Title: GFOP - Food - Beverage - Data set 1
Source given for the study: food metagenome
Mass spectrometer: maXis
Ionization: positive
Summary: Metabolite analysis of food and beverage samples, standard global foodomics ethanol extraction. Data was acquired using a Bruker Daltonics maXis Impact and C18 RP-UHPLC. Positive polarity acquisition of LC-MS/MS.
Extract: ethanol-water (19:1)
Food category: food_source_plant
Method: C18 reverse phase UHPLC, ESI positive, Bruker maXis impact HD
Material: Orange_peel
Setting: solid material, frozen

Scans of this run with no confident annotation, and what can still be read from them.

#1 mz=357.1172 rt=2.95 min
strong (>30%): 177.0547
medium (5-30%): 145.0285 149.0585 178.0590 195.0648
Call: Mass differences fit C6H10O5 to 195.0648, C6H12O6 to 177.0547. Formula candidates: C10H22N4O8P+, score 0.09; C15H18N4NaO5+, score 0.08. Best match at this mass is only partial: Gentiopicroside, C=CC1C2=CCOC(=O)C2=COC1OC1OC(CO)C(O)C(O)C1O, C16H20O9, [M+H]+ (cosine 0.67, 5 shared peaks).

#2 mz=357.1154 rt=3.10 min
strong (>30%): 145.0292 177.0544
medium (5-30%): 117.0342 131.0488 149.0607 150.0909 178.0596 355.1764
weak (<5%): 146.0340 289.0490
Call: Ion C14H22NaO9+, likely [M+Na]+ of C14H22O9; structure open. This scan alone may not settle the call.
Assigned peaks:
- 117.0342 = C8H5O+
- 131.0488 = C9H7O+
- 145.0292 = C9H5O2+
- 149.0607 = C9H9O2+
- 177.0544 = C10H9O3+

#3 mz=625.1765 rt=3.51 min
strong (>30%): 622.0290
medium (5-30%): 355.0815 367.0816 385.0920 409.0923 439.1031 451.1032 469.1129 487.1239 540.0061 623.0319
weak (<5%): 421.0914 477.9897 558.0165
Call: The ion is C28H33O16+. Much of the strong signal is not assigned to this ion.

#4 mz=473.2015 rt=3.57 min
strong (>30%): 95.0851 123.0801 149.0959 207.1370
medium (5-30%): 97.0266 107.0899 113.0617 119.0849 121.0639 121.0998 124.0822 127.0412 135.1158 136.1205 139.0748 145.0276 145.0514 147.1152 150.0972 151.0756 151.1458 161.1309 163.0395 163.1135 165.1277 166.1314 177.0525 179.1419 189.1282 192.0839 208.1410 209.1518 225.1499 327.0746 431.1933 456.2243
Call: The ion is C22H33O11+. This scan alone may not settle the call.

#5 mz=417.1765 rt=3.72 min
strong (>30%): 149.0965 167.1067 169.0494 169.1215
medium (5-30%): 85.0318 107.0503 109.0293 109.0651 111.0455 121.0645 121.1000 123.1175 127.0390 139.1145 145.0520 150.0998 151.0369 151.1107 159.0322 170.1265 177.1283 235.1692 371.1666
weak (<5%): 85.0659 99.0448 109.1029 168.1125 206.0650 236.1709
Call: Ion C19H29O10+, likely [M+H]+ of C19H28O10; structure open. This scan alone may not settle the call.
Assigned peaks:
- 99.0448 = C5H7O2+
- 109.0293 = C6H5O2+
- 109.0651 = C7H9O+
- 121.0645 = C8H9O+
- 123.1175 = C9H15+
- 127.0390 = C6H7O3+
- 149.0965 = C10H13O+
- 167.1067 = C10H15O2+
- 169.0494 = C8H9O4+
- 169.1215 = C10H17O2+
- 177.1283 = C12H17O+
- 235.1692 = C15H23O2+

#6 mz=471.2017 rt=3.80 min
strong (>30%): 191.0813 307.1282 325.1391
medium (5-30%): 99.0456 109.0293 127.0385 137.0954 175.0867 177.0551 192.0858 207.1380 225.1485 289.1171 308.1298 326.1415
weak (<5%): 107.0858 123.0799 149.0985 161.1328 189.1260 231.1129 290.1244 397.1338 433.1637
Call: The ion is C26H31O8+. This scan alone may not settle the call. Much of the strong signal is not assigned to this ion.

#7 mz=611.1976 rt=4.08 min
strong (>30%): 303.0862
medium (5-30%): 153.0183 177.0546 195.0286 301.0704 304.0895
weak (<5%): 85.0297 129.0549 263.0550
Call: Tentatively Hesperidin, COc1ccc(C2CC(=O)c3c(O)cc(OC4OC(COC5OC(C)C(O)C(O)C5O)C(O)C(O)C4O)cc3O2)cc1O or a related isomer (C28H34O15, [M+H]+). Class: Flavonoids.
Ranked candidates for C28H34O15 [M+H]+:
- Hesperidin, COc1ccc(C2CC(=O)c3c(O)cc(OC4OC(COC5OC(C)C(O)C(O)C5O)C(O)C(O)C4O)cc3O2)cc1O: 0.52
- Neohesperidin, COc1ccc(C2CC(=O)c3c(O)cc(OC4OC(CO)C(O)C(O)C4OC4OC(C)C(O)C(O)C4O)cc3O2)cc1O: 0.15
- none of these: 0.33
Assigned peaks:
- 129.0549 = C6H9O3+
- 153.0183 = C7H5O4+
- 177.0546 = C10H9O3+
- 195.0286 = C9H7O5+
- 263.0550 = C13H11O6+
- 301.0704 = C16H13O6+
- 303.0862 = C16H15O6+

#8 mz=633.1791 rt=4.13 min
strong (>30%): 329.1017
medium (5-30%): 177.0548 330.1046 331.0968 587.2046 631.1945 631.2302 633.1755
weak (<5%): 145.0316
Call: Tentatively Hesperidin, COc1ccc(C2CC(=O)c3c(O)cc(OC4OC(COC5OC(C)C(O)C(O)C5O)C(O)C(O)C4O)cc3O2)cc1O or a related isomer (C28H34O15, [M+Na]+).
Ranked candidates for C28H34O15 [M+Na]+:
- Hesperidin, COc1ccc(C2CC(=O)c3c(O)cc(OC4OC(COC5OC(C)C(O)C(O)C5O)C(O)C(O)C4O)cc3O2)cc1O: 0.13
- none of these: 0.87
Assigned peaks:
- 177.0548 = C10H9O3+
- 329.1017 = C18H17O6+
- 331.0968 = C21H15O4+
- 633.1755 = C28H34NaO15+ precursor

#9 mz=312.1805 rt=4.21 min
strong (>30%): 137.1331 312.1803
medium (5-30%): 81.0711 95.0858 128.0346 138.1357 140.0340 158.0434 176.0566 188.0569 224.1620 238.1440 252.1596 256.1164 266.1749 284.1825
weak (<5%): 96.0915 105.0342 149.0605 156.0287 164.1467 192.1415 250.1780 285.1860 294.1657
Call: Ion C16H26NO5+, likely [M+H]+ of C16H25NO5; structure open.
Assigned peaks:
- 95.0858 = C7H11+
- 105.0342 = C7H5O+
- 128.0346 = C5H6NO3+
- 137.1331 = C10H17+
- 140.0340 = C6H6NO3+
- 149.0605 = C9H9O2+
- 156.0287 = C6H6NO4+
- 238.1440 = C13H20NO3+
- 252.1596 = C14H22NO3+
- 266.1749 = C15H24NO3+
- 312.1803 = C16H26NO5+ precursor

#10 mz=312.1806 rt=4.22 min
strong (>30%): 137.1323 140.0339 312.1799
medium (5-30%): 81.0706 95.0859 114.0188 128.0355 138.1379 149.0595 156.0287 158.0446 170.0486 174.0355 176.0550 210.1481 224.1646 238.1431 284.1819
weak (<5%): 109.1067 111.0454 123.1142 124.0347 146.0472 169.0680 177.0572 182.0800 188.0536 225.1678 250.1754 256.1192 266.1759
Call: Ion C16H26NO5+, likely [M+H]+ of C16H25NO5; structure open.
Assigned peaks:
- 81.0706 = C6H9+
- 95.0859 = C7H11+
- 114.0188 = C4H4NO3+
- 137.1323 = C10H17+
- 140.0339 = C6H6NO3+
- 149.0595 = C9H9O2+
- 156.0287 = C6H6NO4+
- 158.0446 = C6H8NO4+
- 176.0550 = C6H10NO5+
- 210.1481 = C12H20NO2+
- 224.1646 = C13H22NO2+
- 238.1431 = C13H20NO3+
- 266.1759 = C15H24NO3+
- 312.1799 = C16H26NO5+ precursor

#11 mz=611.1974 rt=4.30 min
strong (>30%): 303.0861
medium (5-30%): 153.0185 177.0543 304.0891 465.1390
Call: Tentatively Hesperidin, COc1ccc(C2CC(=O)c3c(O)cc(OC4OC(COC5OC(C)C(O)C(O)C5O)C(O)C(O)C4O)cc3O2)cc1O or a related isomer (C28H34O15, [M+H]+). Class: Flavonoids.
Ranked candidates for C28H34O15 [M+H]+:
- Hesperidin, COc1ccc(C2CC(=O)c3c(O)cc(OC4OC(COC5OC(C)C(O)C(O)C5O)C(O)C(O)C4O)cc3O2)cc1O: 0.51
- Neohesperidin, COc1ccc(C2CC(=O)c3c(O)cc(OC4OC(CO)C(O)C(O)C4OC4OC(C)C(O)C(O)C4O)cc3O2)cc1O: 0.15
- none of these: 0.34
Assigned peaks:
- 153.0185 = C7H5O4+
- 177.0543 = C10H9O3+
- 303.0861 = C16H15O6+
- 465.1390 = C22H25O11+

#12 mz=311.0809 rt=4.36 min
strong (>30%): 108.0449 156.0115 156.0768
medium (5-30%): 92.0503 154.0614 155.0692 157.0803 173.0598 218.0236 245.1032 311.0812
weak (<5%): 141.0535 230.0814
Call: [M+H]+ of C12H14N4O4S, probably Sulfadimethoxine, COc1cc(NS(=O)(=O)c2ccc(N)cc2)nc(OC)n1. Class: Benzene and substituted derivatives.
Ranked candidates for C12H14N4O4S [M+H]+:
- Sulfadimethoxine, COc1cc(NS(=O)(=O)c2ccc(N)cc2)nc(OC)n1: 0.79
- sulphamoprine, COc1cc(OC)nc(NS(=O)(=O)c2ccc(N)cc2)n1: 0.09
- Sulfadoxine, COc1ncnc(NS(=O)(=O)c2ccc(N)cc2)c1OC: 0.05
- none of these: 0.07
Assigned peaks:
- 92.0503 = C6H6N+ (piece *c1ccc(N)cc1)
- 108.0449 = C6H6NO+
- 154.0614 = C6H8N3O2+ (piece *Nc1cc(OC)nc(OC)n1)
- 156.0115 = C6H6NO2S+ (piece *S(=O)(=O)c1ccc(N)cc1)
- 156.0768 = C6H10N3O2+ (piece *Nc1cc(OC)nc(OC)n1)
- 218.0236 = C6H8N3O4S+ (piece *S(=O)(=O)Nc1cc(OC)nc(OC)n1)
- 245.1032 = C12H13N4O2+
- 311.0812 = C12H15N4O4S+ precursor

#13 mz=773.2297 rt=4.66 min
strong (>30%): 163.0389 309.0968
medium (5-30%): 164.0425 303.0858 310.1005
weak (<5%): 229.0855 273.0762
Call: Tentatively COc1ccc(C2CC(=O)c3c(O)cc(OC4OC(COC5OC(C)C(O)C(O)C5O)C(O)C(OC(=O)C=Cc5ccc(O)c(O)c5)C4O)cc3O2)cc1O or a related isomer (C37H40O18, [M+H]+).
Assigned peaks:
- 163.0389 = C9H7O3+
- 229.0855 = C14H13O3+
- 273.0762 = C15H13O5+
- 303.0858 = C16H15O6+
- 309.0968 = C15H17O7+

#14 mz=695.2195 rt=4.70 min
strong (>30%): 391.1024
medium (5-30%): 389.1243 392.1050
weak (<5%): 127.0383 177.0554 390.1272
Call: Tentative composition C32H39O17+. This scan alone may not settle the call.
Assigned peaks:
- 127.0383 = C6H7O3+
- 177.0554 = C10H9O3+
- 389.1243 = C20H21O8+
- 391.1024 = C19H19O9+

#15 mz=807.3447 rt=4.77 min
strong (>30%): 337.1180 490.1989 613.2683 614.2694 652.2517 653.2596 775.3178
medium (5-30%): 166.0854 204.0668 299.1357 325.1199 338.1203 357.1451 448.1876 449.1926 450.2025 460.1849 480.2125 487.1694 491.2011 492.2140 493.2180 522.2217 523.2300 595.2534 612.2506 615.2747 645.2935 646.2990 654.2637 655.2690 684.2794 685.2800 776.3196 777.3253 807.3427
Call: Tentatively C=CC1=C(C)C(Cc2[nH]c(C3c4[nH]c(Cc5[nH]c(C=O)c(C)c5CCOC5OC(CO)C(O)C(O)C5O)c(C)c4C(=O)C3C(=O)OC)c(CCC(=O)O)c2C)NC1=O or a related isomer (C41H50N4O13, [M+H]+). Class: Tetrapyrroles and derivatives.
Ranked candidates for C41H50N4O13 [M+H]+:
- C=CC1=C(C)C(Cc2[nH]c(C3c4[nH]c(Cc5[nH]c(C=O)c(C)c5CCOC5OC(CO)C(O)C(O)C5O)c(C)c4C(=O)C3C(=O)OC)c(CCC(=O)O)c2C)NC1=O: 0.62
- none of these: 0.38
Assigned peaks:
- 166.0854 = C9H12NO2+
- 299.1357 = C12H19N4O5+
- 325.1199 = C21H15N3O+•
- 337.1180 = C19H17N2O4+
- 357.1451 = C19H21N2O5+
- 448.1876 = C25H26N3O5+
- 449.1926 = C22H29N2O8+
- 450.2025 = C25H28N3O5+
- 480.2125 = C26H30N3O6+
- 492.2140 = C27H30N3O6+
- 523.2300 = C25H35N2O10+
- 612.2506 = C38H34N3O5+
- 645.2935 = C35H41N4O8+
- 653.2596 = C35H41O12+
- 775.3178 = C40H47N4O12+
- 807.3427 = C41H51N4O13+ precursor

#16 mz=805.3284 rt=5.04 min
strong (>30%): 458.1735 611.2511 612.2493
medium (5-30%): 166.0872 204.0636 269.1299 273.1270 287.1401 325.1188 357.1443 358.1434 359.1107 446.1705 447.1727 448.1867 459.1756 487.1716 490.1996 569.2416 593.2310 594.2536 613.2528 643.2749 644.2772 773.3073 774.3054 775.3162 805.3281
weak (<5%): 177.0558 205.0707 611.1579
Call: Tentatively Ep-PxB-5, C=CC1=C(C)C(=Cc2[nH]c(C3c4[nH]c(Cc5[nH]c(C=O)c(C)c5CCOC5OC(CO)C(O)C(O)C5O)c(C)c4C(=O)C3C(=O)OC)c(CCC(=O)O)c2C)NC1=O or a related isomer (C41H48N4O13, [M+H]+). Class: Tetrapyrroles and derivatives.
Ranked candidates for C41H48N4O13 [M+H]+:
- Ep-PxB-5, C=CC1=C(C)C(=Cc2[nH]c(C3c4[nH]c(Cc5[nH]c(C=O)c(C)c5CCOC5OC(CO)C(O)C(O)C5O)c(C)c4C(=O)C3C(=O)OC)c(CCC(=O)O)c2C)NC1=O: 0.58
- C=CC1=C(C)C(=Cc2[nH]c(C3c4[nH]c(Cc5[nH]c(C=O)c(C)c5CCO)c(C)c4C(=O)C3C(=O)OC)c(CCC(=O)OC3OC(CO)C(O)C(O)C3O)c2C)NC1=O (in silico): 0.03
- none of these: 0.39
Assigned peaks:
- 166.0872 = C9H12NO2+
- 205.0707 = C8H13O6+
- 273.1270 = C20H17O+
- 287.1401 = C16H19N2O3+
- 325.1188 = C18H17N2O4+
- 357.1443 = C19H21N2O5+
- 358.1434 = C23H20NO3+
- 446.1705 = C25H24N3O5+
- 448.1867 = C25H26N3O5+
- 459.1756 = C23H27N2O8+
- 487.1716 = C24H27N2O9+
- 594.2536 = C29H40NO12+
- 612.2493 = C38H34N3O5+
- 644.2772 = C39H38N3O6+
- 775.3162 = C40H47N4O12+
- 805.3281 = C41H49N4O13+ precursor
